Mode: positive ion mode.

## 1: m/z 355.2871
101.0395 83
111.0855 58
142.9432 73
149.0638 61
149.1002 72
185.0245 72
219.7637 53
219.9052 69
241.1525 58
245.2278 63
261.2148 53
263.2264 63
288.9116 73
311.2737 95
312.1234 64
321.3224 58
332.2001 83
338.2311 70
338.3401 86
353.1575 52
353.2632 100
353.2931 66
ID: Tentative composition C21H39O4+. Some main peaks are unassigned, so the spectrum may be mixed. Retention 5.8 min.

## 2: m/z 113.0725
86.0596 100 C4H8NO+ (loss of HCN)
87.0596 34
100.5104 42
113.0728 39
ID: C5H9N2O+; most likely C5H8N2O as [M+H]+. No structure assigned. Estimated probability 0.87. Retention 5.8 min.

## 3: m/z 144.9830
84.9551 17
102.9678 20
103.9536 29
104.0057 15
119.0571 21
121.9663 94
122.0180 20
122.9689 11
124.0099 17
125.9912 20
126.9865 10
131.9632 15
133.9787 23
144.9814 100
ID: Likely iron adduct ion: FeC3H7NO2+. A better scan would help confirm this. Estimated probability 0.93. Retention 5.8 min.

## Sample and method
Species: Homo sapiens
Instrument: maXis
This injection: material: hand skin swab; method: C18 reverse phase, ESI positive, maXis; extract: ethanol-water (1:1); clinical group: healthy
Project: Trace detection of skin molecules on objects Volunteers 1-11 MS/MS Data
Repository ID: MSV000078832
